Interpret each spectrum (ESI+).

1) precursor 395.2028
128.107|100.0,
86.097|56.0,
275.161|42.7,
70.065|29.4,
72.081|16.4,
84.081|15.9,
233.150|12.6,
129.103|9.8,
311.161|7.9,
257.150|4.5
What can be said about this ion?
Neutral losses: C6H10O5 to 233.150. Best ion formula, uncertain: C16H31N2O9+. Estimated probability 0.64. Retention time: 2.5 min.

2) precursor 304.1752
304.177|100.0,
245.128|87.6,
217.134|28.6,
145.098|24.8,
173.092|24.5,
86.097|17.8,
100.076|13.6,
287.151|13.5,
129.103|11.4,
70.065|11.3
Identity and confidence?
Best ion formula, uncertain: C15H22N5O2+. Estimated probability 0.71. Retention time: 2.1 min.

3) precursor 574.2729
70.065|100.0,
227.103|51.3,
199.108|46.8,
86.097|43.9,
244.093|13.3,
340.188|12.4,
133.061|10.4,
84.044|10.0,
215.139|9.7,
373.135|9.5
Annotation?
Low-mass fragments fit 86.097 C5H12N+, 84.044 C4H6NO+, 70.065 C4H8N+. Formula: undetermined. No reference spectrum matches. Retention time: 2.4 min.

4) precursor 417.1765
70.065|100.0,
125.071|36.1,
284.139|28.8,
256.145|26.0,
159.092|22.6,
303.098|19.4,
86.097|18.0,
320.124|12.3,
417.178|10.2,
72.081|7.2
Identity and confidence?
[M+H]+ of C20H24N4O6; probably O=C(O)CC(NC(=O)C(Cc1c[nH]c2ccccc12)NC(=O)C1CCCN1)C(=O)O or a near isomer. Estimated probability 0.72. Retention time: 3.0 min.
Ranked candidates for C20H24N4O6 [M+H]+: O=C(O)CC(NC(=O)C(Cc1c[nH]c2ccccc12)NC(=O)C1CCCN1)C(=O)O (0.72); other (0.28)

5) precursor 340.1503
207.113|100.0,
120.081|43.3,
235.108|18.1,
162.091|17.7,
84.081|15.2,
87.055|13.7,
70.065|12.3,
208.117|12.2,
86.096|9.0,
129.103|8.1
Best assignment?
Fragment formulas: 235.108 C12H15N2O3+, 207.113 C11H15N2O2+, 162.091 C10H12NO+, 120.081 C8H10N+. [M+H]+ of C15H21N3O6; a weak lead is Ser-Phe-Ser, NC(CO)C(=O)NC(Cc1ccccc1)C(=O)NC(CO)C(=O)O or something close to it. Estimated probability 0.62. Retention time: 1.3 min.
Ranked candidates for C15H21N3O6 [M+H]+: Ser-Phe-Ser, NC(CO)C(=O)NC(Cc1ccccc1)C(=O)NC(CO)C(=O)O (0.62); Phe-Ser-Ser, NC(Cc1ccccc1)C(=O)NC(CO)C(=O)NC(CO)C(=O)O (0.03); other (0.35)

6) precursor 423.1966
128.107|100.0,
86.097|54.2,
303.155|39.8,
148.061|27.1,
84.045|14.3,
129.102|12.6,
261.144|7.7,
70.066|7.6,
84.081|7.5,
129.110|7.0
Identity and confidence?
Assigned ions: 303.155 C13H23N2O6+, 148.061 C5H10NO4+, 129.102 C6H13N2O+, 128.107 C7H14NO+, 86.097 C5H12N+, 84.045 C4H6NO+. [M+H]+ of C17H30N2O10; a weak lead is N-Fructosyl isoleucylglutamate, CCC(C)C(NCC1(O)OCC(O)C(O)C1O)C(=O)NC(CCC(=O)O)C(=O)O or something close to it. Estimated probability 0.53. Retention time: 2.2 min.
Ranked candidates for C17H30N2O10 [M+H]+: N-Fructosyl isoleucylglutamate, CCC(C)C(NCC1(O)OCC(O)C(O)C1O)C(=O)NC(CCC(=O)O)C(=O)O (0.17); other (0.83)

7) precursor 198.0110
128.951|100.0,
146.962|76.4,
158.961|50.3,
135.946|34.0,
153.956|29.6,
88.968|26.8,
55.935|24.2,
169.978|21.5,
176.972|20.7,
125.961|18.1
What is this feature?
Likely inorganic or metal-containing ion. Estimated probability 0.80. Retention time: 1.9 min.

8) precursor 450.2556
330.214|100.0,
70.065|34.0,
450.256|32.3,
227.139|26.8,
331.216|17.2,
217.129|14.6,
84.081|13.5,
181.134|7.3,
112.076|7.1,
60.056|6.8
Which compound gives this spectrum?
Low-mass fragments fit 112.076 C6H10NO+, 84.081 C5H10N+, 70.065 C4H8N+. Formula: undetermined. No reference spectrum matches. Retention time: 1.7 min.

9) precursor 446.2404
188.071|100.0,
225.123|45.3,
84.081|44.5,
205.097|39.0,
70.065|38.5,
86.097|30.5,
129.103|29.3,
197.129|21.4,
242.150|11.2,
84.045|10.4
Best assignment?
Ion C22H32N5O5+, likely [M+H]+ of C22H31N5O5; structure open. This scan alone may not settle the call. Estimated probability 0.75. Retention time: 2.4 min.
Ranked candidates for C22H31N5O5 [M+H]+: CC(C)CC(NC(=O)C(N)CCC(N)=O)C(=O)NC(Cc1c[nH]c2ccccc12)C(=O)O (0.18); CCC(C)C(NC(=O)C(N)CCC(N)=O)C(=O)NC(Cc1c[nH]c2ccccc12)C(=O)O (0.04); CC(C)CC(N)C(=O)NC(CCC(N)=O)C(=O)NC(Cc1c[nH]c2ccccc12)C(=O)O (0.04); other (0.74)

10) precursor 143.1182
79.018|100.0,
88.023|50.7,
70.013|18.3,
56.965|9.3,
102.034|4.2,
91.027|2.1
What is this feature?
Best ion formula, uncertain: C7H15N2O+. May be an in-source fragment. Some main peaks are unassigned, so the spectrum may be mixed. Retention time: 1.3 min.

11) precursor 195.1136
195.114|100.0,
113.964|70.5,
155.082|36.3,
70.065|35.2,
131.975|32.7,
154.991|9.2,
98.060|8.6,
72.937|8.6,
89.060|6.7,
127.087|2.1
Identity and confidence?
Composition C10H15N2O2+; not identified further. May be an in-source fragment. Retention time: 2.1 min.

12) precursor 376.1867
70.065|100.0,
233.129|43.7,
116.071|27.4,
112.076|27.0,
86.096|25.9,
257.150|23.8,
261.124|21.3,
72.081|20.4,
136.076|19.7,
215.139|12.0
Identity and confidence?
Assigned ions: 233.129 C13H17N2O2+, 70.065 C4H8N+. [M+H]+ of C19H25N3O5; a weak lead is Pro-Tyr-Pro, O=C(NC(Cc1ccc(O)cc1)C(=O)N1CCCC1C(=O)O)C1CCCN1 or something close to it. Estimated probability 0.52. Retention time: 3.0 min.
Ranked candidates for C19H25N3O5 [M+H]+: Pro-Tyr-Pro, O=C(NC(Cc1ccc(O)cc1)C(=O)N1CCCC1C(=O)O)C1CCCN1 (0.41); other (0.59)

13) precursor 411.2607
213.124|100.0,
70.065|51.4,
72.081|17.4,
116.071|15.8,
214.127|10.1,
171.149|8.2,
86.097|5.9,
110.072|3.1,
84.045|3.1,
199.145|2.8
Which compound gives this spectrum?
[M+H]+ of C20H34N4O5; probably CC(C)C(N)C(=O)NC(C(=O)N1CCCC1C(=O)N1CCCC1C(=O)O)C(C)C or a near isomer. Estimated probability 0.76. Retention time: 3.0 min.
Ranked candidates for C20H34N4O5 [M+H]+: CC(C)C(N)C(=O)NC(C(=O)N1CCCC1C(=O)N1CCCC1C(=O)O)C(C)C (0.76); other (0.24)

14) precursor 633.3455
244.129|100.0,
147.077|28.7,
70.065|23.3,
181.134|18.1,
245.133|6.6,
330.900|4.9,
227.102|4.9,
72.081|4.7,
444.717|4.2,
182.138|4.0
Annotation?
Low-mass fragments fit 147.077 C5H11N2O3+, 70.065 C4H8N+. Formula: undetermined. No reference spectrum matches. Retention time: 1.3 min.

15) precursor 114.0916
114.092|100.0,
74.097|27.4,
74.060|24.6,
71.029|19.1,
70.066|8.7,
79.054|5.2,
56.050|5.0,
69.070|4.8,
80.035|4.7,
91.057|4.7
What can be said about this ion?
Neutral losses: H2O + NH3 to 79.054, CH3NO to 69.070. Ion C6H12NO+, likely [M+H]+ of C6H11NO; structure open. Estimated probability 0.86. Retention time: 2.2 min.

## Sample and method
Source: Staphylococcus aureus
Acquired on: Q Exactive
Preparation in this study: Culture supernatants sampled every 30 min up to 210 min; reverse phase C18 LC-MS/MS, positive electrospray, Q Exactive.
Medium: RPMI + 10% LB
Method: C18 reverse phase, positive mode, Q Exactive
Material: culture supernatant
Time: 030 min
Title: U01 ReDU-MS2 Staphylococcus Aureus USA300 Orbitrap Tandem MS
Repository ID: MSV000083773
